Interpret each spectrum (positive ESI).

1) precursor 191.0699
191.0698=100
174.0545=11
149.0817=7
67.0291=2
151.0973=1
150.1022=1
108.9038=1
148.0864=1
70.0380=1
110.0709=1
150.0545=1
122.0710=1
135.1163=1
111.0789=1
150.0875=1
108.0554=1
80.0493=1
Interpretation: Ion formula probably C11H11O3+. Another ion of the same compound would help confirm this. RT 10.9 min.

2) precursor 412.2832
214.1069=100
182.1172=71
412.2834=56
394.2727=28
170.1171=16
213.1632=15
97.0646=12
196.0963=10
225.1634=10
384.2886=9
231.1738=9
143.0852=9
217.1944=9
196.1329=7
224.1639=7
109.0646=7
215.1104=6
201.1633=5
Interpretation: Ion formula C26H38NO3+; adduct and structure open. Likely class: Prenol lipids. Estimated probability 0.99. RT 10.9 min.
Peaks:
- 412.2834 C26H38NO3+ precursor
- 394.2727 C26H36NO2+ (H2O lost)
- 384.2886 C25H38NO2+ (CO lost)
- 231.1738 C16H23O+
- 225.1634 C17H21+
- 224.1639 C13H22NO2+
- 217.1944 C16H25+
- 213.1632 C16H21+
- 201.1633 C15H21+
- 196.1329 C11H18NO2+
- 196.0963 C10H14NO3+
- 182.1172 C10H16NO2+
- 170.1171 C9H16NO2+
- 143.0852 C11H11+
- 109.0646 C7H9O+
- 97.0646 C6H9O+

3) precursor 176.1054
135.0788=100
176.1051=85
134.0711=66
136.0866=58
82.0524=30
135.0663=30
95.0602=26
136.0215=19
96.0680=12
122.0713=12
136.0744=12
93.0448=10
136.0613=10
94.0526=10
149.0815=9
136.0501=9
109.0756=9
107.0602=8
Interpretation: Fragments with one fitting formula: 149.0815 C7H9N4+, 136.0866 C7H10N3+, 135.0663 C6H7N4+, 134.0711 C7H8N3+, 122.0713 C6H8N3+, 109.0756 C6H9N2+, 107.0602 C6H7N2+. RT 10.9 min.

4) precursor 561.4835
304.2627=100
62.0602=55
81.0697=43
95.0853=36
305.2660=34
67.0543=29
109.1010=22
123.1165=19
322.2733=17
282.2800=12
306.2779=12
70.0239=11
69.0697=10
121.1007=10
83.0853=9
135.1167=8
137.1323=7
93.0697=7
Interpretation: Candidate ion formulas, none certain: C32H69N2OS2+ (78% of fragment height). Top candidate: [M+H]+ of C32H68N2OS2. If C32H69N2OS2+: peaks explained: 306.2779 C20H36NO+, 137.1323 C10H17+, 135.1167 C10H15+, 123.1165 C9H15+, 109.1010 C8H13+, 95.0853 C7H11+, 93.0697 C7H9+, 83.0853 C6H11+, 81.0697 C6H9+, 69.0697 C5H9+, 67.0543 C5H7+, 62.0602 C2H8NO+. RT 10.9 min.

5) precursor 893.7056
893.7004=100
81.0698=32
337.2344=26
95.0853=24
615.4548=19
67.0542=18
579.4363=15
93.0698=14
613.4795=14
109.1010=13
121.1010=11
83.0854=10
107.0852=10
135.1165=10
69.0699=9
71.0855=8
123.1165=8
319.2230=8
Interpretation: Fragments with one fitting formula: 135.1165 C10H15+, 123.1165 C9H15+, 109.1010 C8H13+, 107.0852 C8H11+, 95.0853 C7H11+, 93.0698 C7H9+, 83.0854 C6H11+, 81.0698 C6H9+, 71.0855 C5H11+, 69.0699 C5H9+, 67.0542 C5H7+. RT 10.9 min.

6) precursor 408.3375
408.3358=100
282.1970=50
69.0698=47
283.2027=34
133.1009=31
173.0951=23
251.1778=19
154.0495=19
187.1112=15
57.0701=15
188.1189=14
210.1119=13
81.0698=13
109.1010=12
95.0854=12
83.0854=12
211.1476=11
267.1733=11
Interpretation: Fragments with one fitting formula: 154.0495 C7H8NO3+, 133.1009 C10H13+, 109.1010 C8H13+, 95.0854 C7H11+, 83.0854 C6H11+, 81.0698 C6H9+, 69.0698 C5H9+, 57.0701 C4H9+. RT 10.9 min.

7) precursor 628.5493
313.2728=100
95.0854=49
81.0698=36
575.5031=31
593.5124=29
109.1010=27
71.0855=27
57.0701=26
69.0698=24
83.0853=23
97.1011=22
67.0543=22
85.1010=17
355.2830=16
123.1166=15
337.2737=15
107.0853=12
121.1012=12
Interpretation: Ion formula probably C37H74NO6+. Estimated probability 0.80. RT 10.9 min.
Peaks:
- 593.5124 C37H69O5+ (H2O + NH3 lost)
- 575.5031 C37H67O4+ (2 H2O + NH3 lost)
- 355.2830 C21H39O4+
- 337.2737 C21H37O3+
- 313.2728 C19H37O3+
- 123.1166 C9H15+
- 109.1010 C8H13+
- 107.0853 C8H11+
- 97.1011 C7H13+
- 95.0854 C7H11+
- 85.1010 C6H13+
- 83.0853 C6H11+
- 81.0698 C6H9+
- 71.0855 C5H11+
- 69.0698 C5H9+
- 67.0543 C5H7+
- 57.0701 C4H9+

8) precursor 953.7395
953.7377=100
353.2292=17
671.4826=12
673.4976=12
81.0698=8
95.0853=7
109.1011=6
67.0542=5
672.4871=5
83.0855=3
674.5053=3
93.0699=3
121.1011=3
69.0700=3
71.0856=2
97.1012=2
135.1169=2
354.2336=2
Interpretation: Ion formula probably C57H102NaO9+. RT 10.9 min.
Peaks:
- 953.7377 C57H102NaO9+ precursor
- 671.4826 C39H68NaO7+
- 353.2292 C18H34NaO5+
- 135.1169 C10H15+
- 109.1011 C8H13+
- 97.1012 C7H13+
- 95.0853 C7H11+
- 93.0699 C7H9+
- 83.0855 C6H11+
- 81.0698 C6H9+
- 71.0856 C5H11+
- 69.0700 C5H9+
- 67.0542 C5H7+

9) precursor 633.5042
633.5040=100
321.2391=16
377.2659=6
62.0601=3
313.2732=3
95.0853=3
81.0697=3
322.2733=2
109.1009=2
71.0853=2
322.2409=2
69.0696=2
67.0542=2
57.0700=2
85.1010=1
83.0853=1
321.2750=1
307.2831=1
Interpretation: Ion formula probably C37H70NaO6+. Estimated probability 0.51. RT 11.0 min.
Peaks:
- 633.5040 C37H70NaO6+ precursor
- 377.2659 C21H38NaO4+
- 321.2750 C19H38NaO2+
- 321.2391 C18H34NaO3+
- 313.2732 C19H37O3+
- 109.1009 C8H13+
- 95.0853 C7H11+
- 85.1010 C6H13+
- 83.0853 C6H11+
- 81.0697 C6H9+
- 71.0853 C5H11+
- 69.0696 C5H9+
- 67.0542 C5H7+
- 57.0700 C4H9+

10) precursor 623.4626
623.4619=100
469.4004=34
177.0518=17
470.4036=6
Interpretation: Ion formula probably C38H64NaO5+. Another ion of the same compound would help confirm this. Estimated probability 0.76. RT 11.0 min.
Peaks:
- 623.4619 C38H64NaO5+ precursor
- 469.4004 C30H54NaO2+
- 177.0518 C8H10NaO3+

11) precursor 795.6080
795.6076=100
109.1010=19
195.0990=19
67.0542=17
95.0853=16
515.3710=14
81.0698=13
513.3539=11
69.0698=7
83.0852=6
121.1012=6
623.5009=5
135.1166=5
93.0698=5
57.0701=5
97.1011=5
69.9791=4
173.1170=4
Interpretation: Ion formula probably C48H84NaO7+. RT 11.0 min.
Peaks:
- 795.6076 C48H84NaO7+ precursor
- 513.3539 C30H50NaO5+
- 195.0990 C9H16NaO3+
- 173.1170 C9H17O3+
- 135.1166 C10H15+
- 109.1010 C8H13+
- 97.1011 C7H13+
- 95.0853 C7H11+
- 93.0698 C7H9+
- 83.0852 C6H11+
- 81.0698 C6H9+
- 69.0698 C5H9+
- 67.0542 C5H7+
- 57.0701 C4H9+

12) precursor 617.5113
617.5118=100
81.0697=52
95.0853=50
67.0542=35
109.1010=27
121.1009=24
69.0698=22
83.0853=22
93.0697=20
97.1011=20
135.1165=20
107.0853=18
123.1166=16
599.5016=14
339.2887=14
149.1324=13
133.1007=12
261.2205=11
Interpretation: Ion formula probably C39H69O5+. RT 11.0 min.
Peaks:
- 617.5118 C39H69O5+ precursor
- 599.5016 C39H67O4+ (H2O lost)
- 339.2887 C21H39O3+
- 261.2205 C18H29O+
- 149.1324 C11H17+
- 135.1165 C10H15+
- 133.1007 C10H13+
- 123.1166 C9H15+
- 109.1010 C8H13+
- 107.0853 C8H11+
- 97.1011 C7H13+
- 95.0853 C7H11+
- 93.0697 C7H9+
- 83.0853 C6H11+
- 81.0697 C6H9+
- 69.0698 C5H9+
- 67.0542 C5H7+

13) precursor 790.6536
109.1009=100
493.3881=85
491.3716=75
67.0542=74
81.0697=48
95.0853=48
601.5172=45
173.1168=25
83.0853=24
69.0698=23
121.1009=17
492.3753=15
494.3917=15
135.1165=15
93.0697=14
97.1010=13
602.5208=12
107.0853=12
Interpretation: Ion C48H88NO7+, likely [M+NH4]+ of C48H84O7; structure open. Likely class: Glycerolipids. Estimated probability 0.96. RT 11.0 min.
Peaks:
- 601.5172 C39H69O4+
- 493.3881 C30H53O5+
- 491.3716 C30H51O5+
- 173.1168 C9H17O3+
- 135.1165 C10H15+
- 109.1009 C8H13+
- 107.0853 C8H11+
- 97.1010 C7H13+
- 95.0853 C7H11+
- 93.0697 C7H9+
- 83.0853 C6H11+
- 81.0697 C6H9+
- 69.0698 C5H9+
- 67.0542 C5H7+

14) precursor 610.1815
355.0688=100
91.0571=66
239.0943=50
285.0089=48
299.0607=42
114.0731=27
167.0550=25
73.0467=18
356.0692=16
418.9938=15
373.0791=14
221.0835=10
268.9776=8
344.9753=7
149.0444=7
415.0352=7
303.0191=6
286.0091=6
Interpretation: Reads as siloxane background ion. Estimated probability 0.95. RT 11.0 min.

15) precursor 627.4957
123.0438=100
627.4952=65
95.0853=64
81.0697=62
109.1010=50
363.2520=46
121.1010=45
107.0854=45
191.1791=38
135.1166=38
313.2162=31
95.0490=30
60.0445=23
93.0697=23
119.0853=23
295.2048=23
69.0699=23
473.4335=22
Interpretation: Fragments with one fitting formula: 135.1166 C10H15+, 123.0438 C7H7O2+, 119.0853 C9H11+, 109.1010 C8H13+, 107.0854 C8H11+, 95.0853 C7H11+, 95.0490 C6H7O+, 93.0697 C7H9+, 81.0697 C6H9+, 69.0699 C5H9+, 60.0445 C2H6NO+. RT 11.0 min.

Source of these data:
Species: Alternaria
Mass spectrometer: Q Exactive
Preparation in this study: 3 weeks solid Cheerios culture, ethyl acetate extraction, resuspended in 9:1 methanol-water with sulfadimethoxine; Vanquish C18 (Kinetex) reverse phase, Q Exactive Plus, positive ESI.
Extract: ethyl acetate
Time: 3 weeks
Material: fungal culture extract
Method: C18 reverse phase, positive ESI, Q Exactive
Project: Chemical and Genetic Fungal Diversity
Keywords: LCMS, ALTERNARIA
